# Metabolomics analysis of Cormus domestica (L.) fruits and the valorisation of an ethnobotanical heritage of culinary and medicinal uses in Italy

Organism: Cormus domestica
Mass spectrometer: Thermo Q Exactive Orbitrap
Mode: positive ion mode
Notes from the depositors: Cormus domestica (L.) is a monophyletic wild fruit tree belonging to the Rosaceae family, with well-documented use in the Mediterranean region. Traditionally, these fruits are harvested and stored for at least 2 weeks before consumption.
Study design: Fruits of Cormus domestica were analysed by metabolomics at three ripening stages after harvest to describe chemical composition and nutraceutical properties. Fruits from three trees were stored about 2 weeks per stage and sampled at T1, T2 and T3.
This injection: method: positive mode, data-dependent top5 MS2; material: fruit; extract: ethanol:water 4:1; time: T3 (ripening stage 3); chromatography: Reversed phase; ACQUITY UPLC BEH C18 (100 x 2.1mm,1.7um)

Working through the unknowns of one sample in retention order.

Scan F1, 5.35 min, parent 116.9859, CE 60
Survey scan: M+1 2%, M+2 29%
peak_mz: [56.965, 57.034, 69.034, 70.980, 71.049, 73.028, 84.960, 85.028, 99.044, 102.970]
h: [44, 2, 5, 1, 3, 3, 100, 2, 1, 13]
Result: Reads as inorganic or metal-containing ion. Estimated probability 0.80.

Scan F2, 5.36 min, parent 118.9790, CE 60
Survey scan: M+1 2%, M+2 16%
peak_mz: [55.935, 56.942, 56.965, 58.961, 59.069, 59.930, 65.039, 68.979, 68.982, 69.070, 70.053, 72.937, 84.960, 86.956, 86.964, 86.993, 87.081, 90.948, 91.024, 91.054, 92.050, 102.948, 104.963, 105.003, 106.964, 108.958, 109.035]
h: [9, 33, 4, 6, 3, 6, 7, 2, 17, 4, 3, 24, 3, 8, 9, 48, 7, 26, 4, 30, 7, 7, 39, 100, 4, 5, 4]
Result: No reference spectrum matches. No confident formula. Mass differences fit C2H4 to 90.948, C2H6O to 72.937.

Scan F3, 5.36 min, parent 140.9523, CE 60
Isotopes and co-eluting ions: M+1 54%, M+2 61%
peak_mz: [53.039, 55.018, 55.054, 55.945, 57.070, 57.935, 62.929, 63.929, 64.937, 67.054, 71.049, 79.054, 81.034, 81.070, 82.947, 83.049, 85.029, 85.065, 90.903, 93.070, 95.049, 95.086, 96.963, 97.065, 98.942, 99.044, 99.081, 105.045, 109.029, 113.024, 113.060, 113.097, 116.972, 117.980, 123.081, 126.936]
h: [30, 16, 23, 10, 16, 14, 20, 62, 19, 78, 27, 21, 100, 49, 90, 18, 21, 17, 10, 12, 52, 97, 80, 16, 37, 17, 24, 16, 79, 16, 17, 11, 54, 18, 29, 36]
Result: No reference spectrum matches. No confident formula. Mass differences fit C2H2O to 98.942, CO2 to 96.963.

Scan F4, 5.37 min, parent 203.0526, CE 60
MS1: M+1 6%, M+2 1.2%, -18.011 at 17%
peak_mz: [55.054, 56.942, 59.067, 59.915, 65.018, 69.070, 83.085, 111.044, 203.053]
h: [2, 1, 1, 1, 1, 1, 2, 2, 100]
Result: C6H12NaO6+; most likely C6H12O6 as [M+Na]+. No structure assigned. A better scan would help confirm this. Estimated probability 0.74.
Assigned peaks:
  203.053 precursor
  111.044 C6H7O2+ loss of H5NaO4
  55.054 C4H7+

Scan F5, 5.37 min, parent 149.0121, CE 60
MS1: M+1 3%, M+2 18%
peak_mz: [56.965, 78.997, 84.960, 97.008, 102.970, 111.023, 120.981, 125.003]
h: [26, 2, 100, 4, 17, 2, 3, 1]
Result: Reads as calcium adduct ion (CaC3H9O4+). Estimated probability 0.72.

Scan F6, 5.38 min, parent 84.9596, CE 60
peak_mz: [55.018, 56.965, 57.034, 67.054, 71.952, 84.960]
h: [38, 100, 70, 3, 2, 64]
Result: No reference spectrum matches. No confident formula. Mass differences fit CO to 56.965. The spectrum may be mixed.

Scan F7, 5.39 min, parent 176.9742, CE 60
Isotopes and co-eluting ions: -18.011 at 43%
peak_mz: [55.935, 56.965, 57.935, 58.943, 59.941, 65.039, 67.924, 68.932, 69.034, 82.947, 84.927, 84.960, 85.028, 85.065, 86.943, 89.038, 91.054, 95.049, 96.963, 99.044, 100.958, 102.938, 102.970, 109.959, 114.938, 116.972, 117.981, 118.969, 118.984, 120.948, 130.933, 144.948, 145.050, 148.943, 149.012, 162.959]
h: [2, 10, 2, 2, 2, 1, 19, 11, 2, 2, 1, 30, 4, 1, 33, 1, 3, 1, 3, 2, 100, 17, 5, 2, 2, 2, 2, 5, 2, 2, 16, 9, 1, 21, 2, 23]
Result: Reads as inorganic or metal-containing ion. Estimated probability 0.80.

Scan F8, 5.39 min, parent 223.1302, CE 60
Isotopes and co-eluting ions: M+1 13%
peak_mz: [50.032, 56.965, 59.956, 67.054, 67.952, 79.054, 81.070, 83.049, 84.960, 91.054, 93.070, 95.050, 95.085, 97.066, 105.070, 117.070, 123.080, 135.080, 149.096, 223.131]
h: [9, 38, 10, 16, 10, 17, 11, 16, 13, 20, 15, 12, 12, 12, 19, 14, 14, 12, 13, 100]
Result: Tentative composition C11H20NaO3+. Estimated probability 0.77.
Assigned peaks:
  223.131 precursor
  149.096 C10H13O+ loss of CH7NaO2
  135.080 C9H11O+ loss of C2H9NaO2
  123.080 C8H11O+
  117.070 C9H9+
  105.070 C8H9+
  97.066 C6H9O+
  95.085 C7H11+
  95.050 C6H7O+
  93.070 C7H9+
  91.054 C7H7+
  83.049 C5H7O+
  81.070 C6H9+
  79.054 C6H7+
  67.054 C5H7+

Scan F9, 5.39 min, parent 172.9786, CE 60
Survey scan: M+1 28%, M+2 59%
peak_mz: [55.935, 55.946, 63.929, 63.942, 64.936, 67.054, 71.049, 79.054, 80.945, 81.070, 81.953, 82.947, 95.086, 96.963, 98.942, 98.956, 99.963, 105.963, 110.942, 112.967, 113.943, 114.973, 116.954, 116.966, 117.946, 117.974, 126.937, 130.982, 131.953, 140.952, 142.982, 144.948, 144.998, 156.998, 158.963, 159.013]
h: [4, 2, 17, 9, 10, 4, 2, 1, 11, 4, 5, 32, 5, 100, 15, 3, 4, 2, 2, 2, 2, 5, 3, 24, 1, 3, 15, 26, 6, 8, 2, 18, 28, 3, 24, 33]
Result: Reads as inorganic or metal-containing ion. Estimated probability 0.80.

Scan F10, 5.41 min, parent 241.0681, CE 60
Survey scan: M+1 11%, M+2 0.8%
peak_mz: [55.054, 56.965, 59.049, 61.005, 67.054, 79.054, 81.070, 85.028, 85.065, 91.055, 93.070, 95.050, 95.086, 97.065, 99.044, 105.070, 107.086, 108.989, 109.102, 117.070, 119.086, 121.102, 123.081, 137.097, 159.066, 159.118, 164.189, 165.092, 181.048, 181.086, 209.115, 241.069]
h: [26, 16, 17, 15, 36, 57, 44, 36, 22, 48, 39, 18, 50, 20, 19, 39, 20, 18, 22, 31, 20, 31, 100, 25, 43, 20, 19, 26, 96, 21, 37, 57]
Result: Tentatively triacetin, CC(=O)OCC(COC(C)=O)OC(C)=O or a related isomer (C9H14O6, [M+Na]+). Estimated probability 0.51.
Assigned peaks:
  241.069 precursor
  181.048 C7H10NaO4+ loss of C2H4O2
  159.066 C7H11O4+ loss of C2H3NaO2
  123.081 C8H11O+
  108.989 C3H2NaO3+
  105.070 C8H9+
  99.044 C5H7O2+
  97.065 C6H9O+
  95.086 C7H11+
  95.050 C6H7O+
  93.070 C7H9+
  91.055 C7H7+
  85.065 C5H9O+
  85.028 C4H5O2+
  81.070 C6H9+
  79.054 C6H7+
  67.054 C5H7+
  59.049 C3H7O+
  55.054 C4H7+
Ranked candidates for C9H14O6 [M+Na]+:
  0.18 triacetin, CC(=O)OCC(COC(C)=O)OC(C)=O
  0.82 other

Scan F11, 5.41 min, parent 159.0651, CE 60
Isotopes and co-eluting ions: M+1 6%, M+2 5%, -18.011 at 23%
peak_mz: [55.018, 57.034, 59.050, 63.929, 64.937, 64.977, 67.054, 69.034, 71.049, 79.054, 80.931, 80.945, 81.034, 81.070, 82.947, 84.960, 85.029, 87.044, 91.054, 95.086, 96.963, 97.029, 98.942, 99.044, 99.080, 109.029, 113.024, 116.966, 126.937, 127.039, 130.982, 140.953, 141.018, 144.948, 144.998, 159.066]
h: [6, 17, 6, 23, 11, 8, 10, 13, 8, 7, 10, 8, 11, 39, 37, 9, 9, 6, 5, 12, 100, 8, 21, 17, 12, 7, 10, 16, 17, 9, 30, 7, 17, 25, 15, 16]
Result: C7H11O4+; most likely C7H10O4 as [M+H]+. No structure assigned. Much of the strong signal is not assigned to this ion.

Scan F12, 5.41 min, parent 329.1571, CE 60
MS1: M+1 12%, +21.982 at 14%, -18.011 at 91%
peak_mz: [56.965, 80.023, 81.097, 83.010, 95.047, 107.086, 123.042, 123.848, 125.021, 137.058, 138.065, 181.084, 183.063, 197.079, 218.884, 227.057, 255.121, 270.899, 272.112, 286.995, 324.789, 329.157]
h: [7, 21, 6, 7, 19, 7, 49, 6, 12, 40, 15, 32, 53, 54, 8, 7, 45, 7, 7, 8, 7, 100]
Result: C14H26NaO7+; most likely C14H26O7 as [M+Na]+. No structure assigned. Estimated probability 0.80.
Assigned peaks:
  329.157 precursor
  255.121 C11H20NaO5+ loss of C3H6O2
  197.079 C8H14NaO4+
  183.063 C7H12NaO4+
  181.084 C8H14NaO3+
  137.058 C6H10NaO2+
  125.021 C4H6NaO3+
  123.042 C5H8NaO2+
  107.086 C8H11+
  95.047 C4H8NaO+
  83.010 C2H4NaO2+

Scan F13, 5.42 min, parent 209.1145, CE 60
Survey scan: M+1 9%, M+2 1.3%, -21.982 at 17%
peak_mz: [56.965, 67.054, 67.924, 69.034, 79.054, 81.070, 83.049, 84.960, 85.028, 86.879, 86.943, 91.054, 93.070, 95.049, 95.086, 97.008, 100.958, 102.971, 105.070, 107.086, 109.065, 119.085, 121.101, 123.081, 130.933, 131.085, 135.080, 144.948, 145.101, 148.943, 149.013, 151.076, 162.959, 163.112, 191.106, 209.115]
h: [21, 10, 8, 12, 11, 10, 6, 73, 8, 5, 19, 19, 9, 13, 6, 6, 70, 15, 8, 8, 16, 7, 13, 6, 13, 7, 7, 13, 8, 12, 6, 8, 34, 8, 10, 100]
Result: Tentative composition C10H18NaO3+. Much of the strong signal is not assigned to this ion.

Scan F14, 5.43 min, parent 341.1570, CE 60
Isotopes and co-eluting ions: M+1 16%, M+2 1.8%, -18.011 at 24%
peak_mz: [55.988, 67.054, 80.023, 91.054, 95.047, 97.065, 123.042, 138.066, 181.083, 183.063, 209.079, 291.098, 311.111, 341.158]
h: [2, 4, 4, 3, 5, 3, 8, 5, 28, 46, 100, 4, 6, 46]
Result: C15H26NaO7+; most likely C15H26O7 as [M+Na]+. No structure assigned. Estimated probability 0.77.
Assigned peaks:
  341.158 precursor
  311.111 C13H20NaO7+ loss of C2H6
  209.079 C9H14NaO4+
  183.063 C7H12NaO4+
  181.083 C8H14NaO3+
  123.042 C5H8NaO2+
  95.047 C4H8NaO+

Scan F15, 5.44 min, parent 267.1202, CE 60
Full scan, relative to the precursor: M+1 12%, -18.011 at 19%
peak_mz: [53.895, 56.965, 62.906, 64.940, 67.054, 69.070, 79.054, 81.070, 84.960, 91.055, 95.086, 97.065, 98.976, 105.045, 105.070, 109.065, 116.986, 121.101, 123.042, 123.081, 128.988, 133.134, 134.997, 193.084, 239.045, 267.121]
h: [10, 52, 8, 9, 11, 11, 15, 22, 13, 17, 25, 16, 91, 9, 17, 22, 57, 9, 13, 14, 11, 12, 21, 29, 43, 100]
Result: Tentative composition C12H20NaO5+. A better scan would help confirm this.
